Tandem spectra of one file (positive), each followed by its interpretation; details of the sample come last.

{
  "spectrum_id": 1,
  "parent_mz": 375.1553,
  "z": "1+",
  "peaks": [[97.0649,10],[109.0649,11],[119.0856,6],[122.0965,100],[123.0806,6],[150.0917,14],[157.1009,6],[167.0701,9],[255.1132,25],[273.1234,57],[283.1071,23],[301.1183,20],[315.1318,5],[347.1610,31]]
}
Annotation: Losses from the precursor: CO to 347.1610. Fragment formulas: 347.1610 C18H23N2O5+, 273.1234 C15H17N2O3+, 122.0965 C8H12N+. Ion formula probably C19H23N2O6+. Estimated probability 0.65. Retention time: 385 s.

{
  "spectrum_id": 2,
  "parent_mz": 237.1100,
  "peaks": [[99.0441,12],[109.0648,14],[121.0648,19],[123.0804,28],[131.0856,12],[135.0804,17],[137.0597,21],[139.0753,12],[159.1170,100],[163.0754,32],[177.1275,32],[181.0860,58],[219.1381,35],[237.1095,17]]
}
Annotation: Ion formula probably C11H18NaO4+. This spectrum alone may not be enough to confirm it. Estimated probability 0.67. Retention time: 396 s.

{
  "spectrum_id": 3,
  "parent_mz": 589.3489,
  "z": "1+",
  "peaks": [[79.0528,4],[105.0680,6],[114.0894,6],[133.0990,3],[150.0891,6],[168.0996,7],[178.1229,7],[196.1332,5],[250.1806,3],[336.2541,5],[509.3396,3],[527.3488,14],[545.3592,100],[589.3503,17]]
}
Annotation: Losses from the precursor: CO2 to 545.3592. Peaks explained: 545.3592 C31H49N2O6+, 527.3488 C31H47N2O5+. Ion formula probably C32H49N2O8+. Estimated probability 0.79. Retention time: 400 s.

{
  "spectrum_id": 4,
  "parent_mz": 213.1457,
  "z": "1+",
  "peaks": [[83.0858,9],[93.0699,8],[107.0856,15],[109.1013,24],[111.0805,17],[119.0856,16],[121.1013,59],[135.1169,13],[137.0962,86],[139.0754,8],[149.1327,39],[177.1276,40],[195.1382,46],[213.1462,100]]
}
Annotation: Ion formula probably C10H22NaO3+. This ion alone may not settle the call. Retention time: 404 s.

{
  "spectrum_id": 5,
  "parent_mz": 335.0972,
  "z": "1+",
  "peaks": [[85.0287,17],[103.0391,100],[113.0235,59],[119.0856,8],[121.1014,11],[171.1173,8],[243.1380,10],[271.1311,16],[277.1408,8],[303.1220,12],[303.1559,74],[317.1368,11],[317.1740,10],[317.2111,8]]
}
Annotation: Small ions: 113.0235 C5H5O3+, 103.0391 C4H7O3+, 85.0287 C4H5O2+. Formula: undetermined. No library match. Retention time: 381 s.

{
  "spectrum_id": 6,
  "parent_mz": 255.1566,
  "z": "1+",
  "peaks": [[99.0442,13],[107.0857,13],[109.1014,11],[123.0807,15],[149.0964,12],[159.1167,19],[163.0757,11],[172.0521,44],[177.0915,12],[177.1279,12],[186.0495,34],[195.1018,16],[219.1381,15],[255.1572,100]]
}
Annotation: Composition C12H24NaO4+; not identified further. This ion alone may not settle the call. Retention time: 381 s.

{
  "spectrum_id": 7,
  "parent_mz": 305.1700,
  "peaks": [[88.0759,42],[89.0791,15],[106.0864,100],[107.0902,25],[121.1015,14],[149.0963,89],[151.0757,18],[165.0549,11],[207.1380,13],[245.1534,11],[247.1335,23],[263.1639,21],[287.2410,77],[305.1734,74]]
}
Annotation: Small ions: 149.0963 C10H13O+, 106.0864 C4H12NO2+, 88.0759 C4H10NO+. Formula: undetermined. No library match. Retention time: 405 s.

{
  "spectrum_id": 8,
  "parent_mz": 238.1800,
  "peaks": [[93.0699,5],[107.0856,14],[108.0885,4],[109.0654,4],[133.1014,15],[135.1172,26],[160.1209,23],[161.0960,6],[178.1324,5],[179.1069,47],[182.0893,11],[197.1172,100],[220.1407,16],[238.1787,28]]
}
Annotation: Losses from the precursor: C3H9N to 179.1069. Ion formula probably C14H24NO2+. Retention time: 406 s.

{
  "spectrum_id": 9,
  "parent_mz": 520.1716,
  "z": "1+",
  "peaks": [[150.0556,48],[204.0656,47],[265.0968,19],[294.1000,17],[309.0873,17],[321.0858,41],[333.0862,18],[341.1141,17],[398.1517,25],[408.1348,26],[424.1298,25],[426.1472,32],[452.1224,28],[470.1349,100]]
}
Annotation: Peaks explained: 470.1349 C26H20N3O6+, 204.0656 C11H10NO3+, 150.0556 C8H8NO2+. C27H26N3O8+; most likely C27H25N3O8 as [M+H]+. No structure assigned. Estimated probability 0.70. Retention time: 384 s.

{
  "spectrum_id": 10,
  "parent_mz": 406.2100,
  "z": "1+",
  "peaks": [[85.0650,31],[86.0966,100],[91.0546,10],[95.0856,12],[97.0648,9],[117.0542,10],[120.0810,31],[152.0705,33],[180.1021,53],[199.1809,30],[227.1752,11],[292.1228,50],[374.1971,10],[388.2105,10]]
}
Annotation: Small ions: 152.0705 C8H10NO2+, 86.0966 C5H12N+, 85.0650 C5H9O+. Possible markers: 86.0966 (leucine or isoleucine immonium). Formula: undetermined. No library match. Retention time: 389 s.

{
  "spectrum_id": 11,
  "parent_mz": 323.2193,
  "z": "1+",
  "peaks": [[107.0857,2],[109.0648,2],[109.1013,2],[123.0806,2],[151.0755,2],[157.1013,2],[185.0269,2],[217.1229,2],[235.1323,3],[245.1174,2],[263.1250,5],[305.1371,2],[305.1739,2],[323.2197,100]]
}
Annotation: Small ions: 123.0806 C8H11O+, 109.0648 C7H9O+, 107.0857 C8H11+. Formula: undetermined. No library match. Retention time: 388 s.

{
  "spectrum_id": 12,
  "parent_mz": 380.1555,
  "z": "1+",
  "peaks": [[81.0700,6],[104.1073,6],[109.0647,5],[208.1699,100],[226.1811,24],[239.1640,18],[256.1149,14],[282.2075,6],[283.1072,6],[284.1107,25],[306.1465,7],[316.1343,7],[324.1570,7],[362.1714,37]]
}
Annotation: Small ions: 109.0647 C7H9O+, 104.1073 C5H14NO+, 81.0700 C6H9+. Formula: undetermined. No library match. Retention time: 381 s.

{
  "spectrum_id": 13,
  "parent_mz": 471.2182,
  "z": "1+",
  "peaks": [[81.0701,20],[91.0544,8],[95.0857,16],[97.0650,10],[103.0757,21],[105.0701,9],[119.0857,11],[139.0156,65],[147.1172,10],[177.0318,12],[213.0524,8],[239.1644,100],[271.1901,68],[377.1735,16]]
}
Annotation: Small ions: 103.0757 C5H11O2+, 95.0857 C7H11+, 81.0701 C6H9+. Formula: undetermined. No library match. Retention time: 398 s.

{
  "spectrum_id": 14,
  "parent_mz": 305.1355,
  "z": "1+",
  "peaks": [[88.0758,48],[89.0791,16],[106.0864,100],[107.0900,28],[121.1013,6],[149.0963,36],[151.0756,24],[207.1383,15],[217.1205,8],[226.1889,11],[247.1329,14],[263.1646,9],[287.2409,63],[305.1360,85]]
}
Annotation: Ion formula probably C15H22NaO5+. A better scan would help confirm this. Some main peaks are unassigned, so the spectrum may be mixed. Retention time: 405 s.

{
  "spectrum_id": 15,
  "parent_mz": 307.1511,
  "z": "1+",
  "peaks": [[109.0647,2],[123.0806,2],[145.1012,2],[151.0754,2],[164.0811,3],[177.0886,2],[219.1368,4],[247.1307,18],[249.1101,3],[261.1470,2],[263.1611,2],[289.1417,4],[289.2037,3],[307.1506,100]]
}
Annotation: Losses from the precursor: H2O to 289.1417, CO2 to 263.1611, C2H4O2 to 247.1307. Ion formula probably C15H24NaO5+. A better scan would help confirm this. Estimated probability 0.81. Retention time: 379 s.

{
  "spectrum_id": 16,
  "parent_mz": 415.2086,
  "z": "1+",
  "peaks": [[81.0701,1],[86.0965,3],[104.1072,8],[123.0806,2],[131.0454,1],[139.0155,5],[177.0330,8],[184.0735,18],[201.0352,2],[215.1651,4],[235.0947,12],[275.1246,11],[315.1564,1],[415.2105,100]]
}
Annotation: Small ions: 123.0806 C8H11O+, 104.1072 C5H14NO+, 86.0965 C5H12N+. Possible markers: 104.1072 (choline). Formula: undetermined. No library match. Retention time: 392 s.

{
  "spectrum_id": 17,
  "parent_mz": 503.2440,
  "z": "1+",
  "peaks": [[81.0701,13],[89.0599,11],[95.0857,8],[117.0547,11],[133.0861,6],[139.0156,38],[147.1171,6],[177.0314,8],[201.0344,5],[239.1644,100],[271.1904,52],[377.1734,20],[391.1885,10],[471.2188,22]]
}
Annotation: Losses from the precursor: CH4O to 471.2188. Small ions: 117.0547 C5H9O3+, 89.0599 C4H9O2+, 81.0701 C6H9+. Formula: undetermined. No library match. Retention time: 399 s.

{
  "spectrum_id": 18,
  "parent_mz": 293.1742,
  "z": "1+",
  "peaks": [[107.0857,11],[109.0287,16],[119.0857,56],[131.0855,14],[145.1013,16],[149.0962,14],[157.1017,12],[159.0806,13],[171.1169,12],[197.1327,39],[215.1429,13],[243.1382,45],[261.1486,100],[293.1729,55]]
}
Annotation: Losses from the precursor: CH4O to 261.1486. Small ions: 145.1013 C11H13+, 119.0857 C9H11+, 109.0287 C6H5O2+. Tentative formulas, best first: C17H25O4+ 0.47. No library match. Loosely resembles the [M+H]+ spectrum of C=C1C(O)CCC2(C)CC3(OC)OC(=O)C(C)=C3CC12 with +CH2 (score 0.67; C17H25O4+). Retention time: 399 s.

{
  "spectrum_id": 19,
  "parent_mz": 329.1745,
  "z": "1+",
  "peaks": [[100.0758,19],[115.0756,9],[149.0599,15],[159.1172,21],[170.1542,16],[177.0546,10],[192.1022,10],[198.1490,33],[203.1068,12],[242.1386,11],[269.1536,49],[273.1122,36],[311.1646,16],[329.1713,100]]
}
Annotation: Losses from the precursor: H2O to 311.1646, C4H8 to 273.1122, C2H4O2 to 269.1536. Small ions: 170.1542 C10H20NO+, 159.1172 C12H15+, 100.0758 C5H10NO+. Formula: undetermined. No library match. Retention time: 403 s.

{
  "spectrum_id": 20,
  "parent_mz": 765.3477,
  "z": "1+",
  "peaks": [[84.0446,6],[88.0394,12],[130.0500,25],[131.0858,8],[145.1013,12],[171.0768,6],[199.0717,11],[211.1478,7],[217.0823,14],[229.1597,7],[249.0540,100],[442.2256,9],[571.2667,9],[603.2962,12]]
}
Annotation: Losses from the precursor: C6H10O5 to 603.2962. Small ions: 145.1013 C11H13+, 130.0500 C5H8NO3+, 88.0394 C3H6NO2+. Formula: undetermined. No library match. Retention time: 380 s.

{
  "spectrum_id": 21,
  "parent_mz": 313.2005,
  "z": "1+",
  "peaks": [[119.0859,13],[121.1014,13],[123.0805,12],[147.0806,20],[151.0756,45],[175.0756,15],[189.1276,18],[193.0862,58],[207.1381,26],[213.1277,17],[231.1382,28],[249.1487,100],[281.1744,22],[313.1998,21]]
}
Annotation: Losses from the precursor: CH4O to 281.1744. Main product ions: 281.1744 C16H25O4+, 249.1487 C15H21O3+, 231.1382 C15H19O2+, 207.1381 C13H19O2+, 151.0756 C9H11O2+, 147.0806 C10H11O+. C17H29O5+; most likely C17H28O5 as [M+H]+. No structure assigned. Estimated probability 0.83. Retention time: 384 s.
Structure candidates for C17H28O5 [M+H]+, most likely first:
  Arteether, CCOC1OC2OC3(C)CCC4C(C)CCC(C1C)C24OO3: 0.11
  methyl 9-(2-methoxy-3,4-dimethyl-5-oxofuran-2-yl)nonanoate, COC(=O)CCCCCCCCC1(OC)OC(=O)C(C)=C1C: 0.10
  none of these: 0.79

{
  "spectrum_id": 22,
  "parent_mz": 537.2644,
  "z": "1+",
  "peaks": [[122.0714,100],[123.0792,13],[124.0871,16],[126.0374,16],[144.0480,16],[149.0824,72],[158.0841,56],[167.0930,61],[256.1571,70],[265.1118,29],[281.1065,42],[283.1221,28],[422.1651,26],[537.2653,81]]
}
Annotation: Small ions: 167.0930 C7H11N4O+, 149.0824 C7H9N4+, 122.0714 C6H8N3+. Tentative formulas, best first: C28H37N6O3S+ 0.12. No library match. Retention time: 401 s.

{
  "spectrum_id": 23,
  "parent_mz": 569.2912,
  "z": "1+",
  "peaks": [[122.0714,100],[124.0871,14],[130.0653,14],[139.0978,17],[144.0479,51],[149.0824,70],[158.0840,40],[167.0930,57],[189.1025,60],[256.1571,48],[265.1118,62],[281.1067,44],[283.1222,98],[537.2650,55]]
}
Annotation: Losses from the precursor: CH4O to 537.2650. Small ions: 167.0930 C7H11N4O+, 149.0824 C7H9N4+, 122.0714 C6H8N3+. Tentative formulas, best first: C29H41N6O4S+ 0.11. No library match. Retention time: 390 s.

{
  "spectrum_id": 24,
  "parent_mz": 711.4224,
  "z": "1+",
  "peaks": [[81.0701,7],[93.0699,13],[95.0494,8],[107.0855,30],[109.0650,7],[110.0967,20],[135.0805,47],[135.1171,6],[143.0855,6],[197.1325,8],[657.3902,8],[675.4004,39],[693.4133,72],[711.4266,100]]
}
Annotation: Losses from the precursor: H2O to 693.4133, 2 H2O to 675.4004, 3 H2O to 657.3902. Tentative formulas, best first: C40H59N2O9+ 0.64. Top candidate: [M+H]+ of C40H58N2O9. Assuming C40H59N2O9+: main product ions: 693.4133 C40H57N2O8+, 675.4004 C40H55N2O7+, 135.0805 C9H11O+, 107.0855 C8H11+. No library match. Retention time: 389 s.

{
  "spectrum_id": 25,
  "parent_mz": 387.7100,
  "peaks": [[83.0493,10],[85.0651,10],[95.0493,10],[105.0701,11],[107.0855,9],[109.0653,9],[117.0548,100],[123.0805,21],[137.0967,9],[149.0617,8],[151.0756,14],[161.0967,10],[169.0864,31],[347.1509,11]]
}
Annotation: Small ions: 169.0864 C9H13O3+, 123.0805 C8H11O+, 117.0548 C5H9O3+. Formula: undetermined. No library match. Retention time: 374 s.

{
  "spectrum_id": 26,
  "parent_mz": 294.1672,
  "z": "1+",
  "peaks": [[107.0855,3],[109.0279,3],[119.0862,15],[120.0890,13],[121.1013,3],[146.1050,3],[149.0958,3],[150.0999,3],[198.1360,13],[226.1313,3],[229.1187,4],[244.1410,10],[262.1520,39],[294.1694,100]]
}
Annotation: Ion formula probably C14H25NNaO4+. This ion alone may not settle the call. Retention time: 398 s.

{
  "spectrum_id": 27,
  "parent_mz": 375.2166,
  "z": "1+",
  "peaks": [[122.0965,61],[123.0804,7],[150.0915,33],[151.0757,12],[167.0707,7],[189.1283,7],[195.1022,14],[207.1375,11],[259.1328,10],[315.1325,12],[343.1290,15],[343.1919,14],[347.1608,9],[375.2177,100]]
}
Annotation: Assigned ions: 343.1919 C21H27O4+, 195.1022 C11H15O3+, 151.0757 C9H11O2+. C22H31O5+; most likely C22H30O5 as [M+H]+. No structure assigned. Retention time: 400 s.

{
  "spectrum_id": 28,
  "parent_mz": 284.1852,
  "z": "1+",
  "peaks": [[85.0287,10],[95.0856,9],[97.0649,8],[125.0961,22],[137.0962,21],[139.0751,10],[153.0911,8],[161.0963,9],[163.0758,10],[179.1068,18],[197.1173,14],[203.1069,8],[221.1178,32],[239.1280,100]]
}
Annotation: Losses from the precursor: C2H7N to 239.1280. Tentative formulas, best first: C15H26NO4+ 0.90. Top candidate: [M+H]+ of C15H25NO4. Assuming C15H26NO4+: fragments: 239.1280 C13H19O4+, 221.1178 C13H17O3+, 125.0961 C8H13O+. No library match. Retention time: 378 s.

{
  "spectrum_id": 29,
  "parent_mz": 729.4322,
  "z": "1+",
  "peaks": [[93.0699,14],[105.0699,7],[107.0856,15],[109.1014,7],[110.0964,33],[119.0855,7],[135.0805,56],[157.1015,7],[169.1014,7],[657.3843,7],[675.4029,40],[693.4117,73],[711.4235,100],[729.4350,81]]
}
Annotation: Losses from the precursor: H2O to 711.4235, 2 H2O to 693.4117. Fragments: 711.4235 C40H59N2O9+, 693.4117 C40H57N2O8+, 675.4029 C40H55N2O7+, 135.0805 C9H11O+. C40H61N2O10+; most likely C40H60N2O10 as [M+H]+. No structure assigned. Estimated probability 0.76. Retention time: 377 s.

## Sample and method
Species: Pseudo-nitzschia galaxiae
MS platform: Q-Exactive
Extract: unfiltered
Material: culture dissolved organic matter
Study: Pseudonitzschia Metabolomes
